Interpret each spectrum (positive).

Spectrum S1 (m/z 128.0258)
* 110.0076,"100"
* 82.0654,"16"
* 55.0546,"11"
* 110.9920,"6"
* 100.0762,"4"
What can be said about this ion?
No formula scored well. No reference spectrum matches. The spectrum may be mixed. It comes off at 11.2 min. Collision energy 53.

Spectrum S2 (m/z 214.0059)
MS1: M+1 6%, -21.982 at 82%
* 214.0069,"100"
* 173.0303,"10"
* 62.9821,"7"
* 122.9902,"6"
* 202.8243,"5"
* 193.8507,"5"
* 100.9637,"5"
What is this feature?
Reads as inorganic or metal-containing ion. It comes off at 11.7 min. Collision energy 53.

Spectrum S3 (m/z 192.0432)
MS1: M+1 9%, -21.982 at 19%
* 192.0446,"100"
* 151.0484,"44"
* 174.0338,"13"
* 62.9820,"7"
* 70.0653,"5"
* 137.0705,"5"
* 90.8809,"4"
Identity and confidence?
Neutral losses: H2O to 174.0338. No formula scored well. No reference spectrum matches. It comes off at 12.0 min. Collision energy 53.

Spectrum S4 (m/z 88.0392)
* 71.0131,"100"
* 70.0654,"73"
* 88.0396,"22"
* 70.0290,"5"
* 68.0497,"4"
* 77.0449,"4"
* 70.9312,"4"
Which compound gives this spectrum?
Composition C3H6NO2+; not identified further. This scan alone may not settle the call. The spectrum may be mixed. It comes off at 12.9 min. Collision energy 53.
Assigned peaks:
  m/z 88.0396 C3H6NO2+ (precursor)
  m/z 71.0131 C3H3O2+
  m/z 70.0290 C3H4NO+

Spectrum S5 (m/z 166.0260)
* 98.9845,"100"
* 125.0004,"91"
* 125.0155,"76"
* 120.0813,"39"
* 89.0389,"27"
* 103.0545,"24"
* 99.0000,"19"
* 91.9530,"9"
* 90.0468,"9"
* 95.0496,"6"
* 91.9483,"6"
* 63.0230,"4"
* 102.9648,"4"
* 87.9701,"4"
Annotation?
Ion formula probably C4H9NO4P+. This ion alone may not settle the call. The spectrum may be mixed. It comes off at 13.9 min. Collision energy 53.
Assigned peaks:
  m/z 125.0004 C2H6O4P+
  m/z 98.9845 H4O4P+

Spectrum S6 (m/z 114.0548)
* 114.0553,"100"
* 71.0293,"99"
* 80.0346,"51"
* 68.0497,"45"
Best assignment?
Ion C5H8NO2+, likely [M+H]+ of C5H7NO2; structure open. The spectrum may be mixed. It comes off at 15.1 min. Collision energy 53.

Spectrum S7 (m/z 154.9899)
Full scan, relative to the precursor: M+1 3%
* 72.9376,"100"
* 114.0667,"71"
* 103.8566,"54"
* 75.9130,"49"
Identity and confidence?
Reads as inorganic or metal-containing ion. It comes off at 15.5 min. Collision energy 53.

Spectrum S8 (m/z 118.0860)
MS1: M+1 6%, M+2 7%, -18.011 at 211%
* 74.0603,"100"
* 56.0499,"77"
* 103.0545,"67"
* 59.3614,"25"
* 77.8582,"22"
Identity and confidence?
Composition C5H12NO2+; not identified further. It comes off at 15.7 min. Collision energy 53.
Assigned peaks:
  m/z 74.0603 C3H8NO+
  m/z 56.0499 C3H6N+

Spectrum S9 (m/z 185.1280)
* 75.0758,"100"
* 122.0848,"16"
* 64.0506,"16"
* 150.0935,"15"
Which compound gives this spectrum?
Composition C9H17N2O2+; not identified further. This scan alone may not settle the call. Some main peaks are unassigned, so the spectrum may be mixed. It comes off at 17.0 min. Collision energy 53.

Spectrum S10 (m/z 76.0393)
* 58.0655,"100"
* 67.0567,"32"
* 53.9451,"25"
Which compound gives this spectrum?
Ion formula probably C2H6NO2+. Some main peaks are unassigned, so the spectrum may be mixed. It comes off at 17.0 min. Collision energy 53.

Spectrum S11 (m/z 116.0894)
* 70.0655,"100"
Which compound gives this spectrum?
Composition C5H11N2O+; not identified further. Class: Carboxylic acids and derivatives. What was isolated is the M+1 isotope of that ion. The spectrum may be mixed. It comes off at 17.3 min. Collision energy 53.

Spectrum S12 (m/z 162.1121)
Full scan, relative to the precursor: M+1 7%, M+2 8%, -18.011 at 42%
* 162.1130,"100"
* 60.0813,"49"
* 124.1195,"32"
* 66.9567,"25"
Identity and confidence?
Composition C7H16NO3+; not identified further. It comes off at 22.6 min. Collision energy 53.

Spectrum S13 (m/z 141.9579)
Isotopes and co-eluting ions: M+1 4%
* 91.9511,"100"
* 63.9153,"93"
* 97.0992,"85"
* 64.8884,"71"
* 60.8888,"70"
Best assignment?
Reads as inorganic or metal-containing ion. It comes off at 22.8 min. Collision energy 53.

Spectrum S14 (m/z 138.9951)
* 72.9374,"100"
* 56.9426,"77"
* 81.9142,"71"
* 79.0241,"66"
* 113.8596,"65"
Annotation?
Reads as inorganic or metal-containing ion. The spectrum may be mixed. It comes off at 24.6 min. Collision energy 53.

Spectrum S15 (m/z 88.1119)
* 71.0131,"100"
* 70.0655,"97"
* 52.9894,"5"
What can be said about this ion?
Composition C5H14N+; not identified further. The spectrum may be mixed. It comes off at 25.1 min. Collision energy 53.

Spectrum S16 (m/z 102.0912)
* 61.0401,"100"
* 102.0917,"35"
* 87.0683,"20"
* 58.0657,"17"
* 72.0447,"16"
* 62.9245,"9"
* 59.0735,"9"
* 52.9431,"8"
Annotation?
Ion formula probably C5H12NO+. The spectrum may be mixed. It comes off at 31.7 min. Collision energy 53.

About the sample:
Sample origin: Rattus norvegicus
MS platform: Thermo Q Exactive Orbitrap
Preparation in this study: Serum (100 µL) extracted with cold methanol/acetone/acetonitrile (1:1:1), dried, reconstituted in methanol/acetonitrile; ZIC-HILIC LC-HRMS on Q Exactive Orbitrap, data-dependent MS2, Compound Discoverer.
Time: 3 weeks treatment
Treatment: vehicle (saline)
Health: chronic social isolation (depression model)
Material: serum
Run details: group: Chronic social isolation
Dataset: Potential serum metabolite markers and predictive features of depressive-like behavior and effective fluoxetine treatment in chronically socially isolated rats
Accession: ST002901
